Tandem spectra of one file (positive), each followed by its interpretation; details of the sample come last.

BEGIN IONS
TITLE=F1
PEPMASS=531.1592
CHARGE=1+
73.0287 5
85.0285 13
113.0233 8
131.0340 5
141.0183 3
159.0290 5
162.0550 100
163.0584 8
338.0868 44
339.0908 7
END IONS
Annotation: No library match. No formula scored well. Small ions: 113.0233 C5H5O3+, 85.0285 C4H5O2+. tR 1.7 min.

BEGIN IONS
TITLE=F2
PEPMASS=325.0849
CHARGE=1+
122.0270 10 C3H8NO2S+
130.0497 6 C5H8NO3+
134.0601 24 C8H8NO+
162.0551 100 C9H8NO2+
163.0587 11
164.0372 3
236.1756 4
285.0840 17
308.1499 4
325.0827 7 C14H17N2O5S+ (precursor)
END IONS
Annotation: C14H17N2O5S+; most likely C14H16N2O5S as [M+H]+. No structure assigned. This scan alone may not settle the call. Estimated probability 0.82. tR 1.7 min.

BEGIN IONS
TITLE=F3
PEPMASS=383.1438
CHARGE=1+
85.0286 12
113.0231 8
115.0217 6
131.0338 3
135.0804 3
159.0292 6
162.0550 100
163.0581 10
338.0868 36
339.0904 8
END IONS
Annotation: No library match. Tentative formulas, best first: C17H23N2O8+ 0.12. Neutral losses: C2H7N to 338.0868. Small ions: 113.0231 C5H5O3+, 85.0286 C4H5O2+. tR 1.7 min.

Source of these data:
Organism or sample type: Rattus norvegicus
Acquired on: Q Exactive
Preparation in this study: Thermo Q Exactive, C18 reversed-phase UHPLC, positive polarity LC-MS/MS, 5 uL injection.
Method: C18 RP-UHPLC, Q Exactive, positive mode
Material: urine
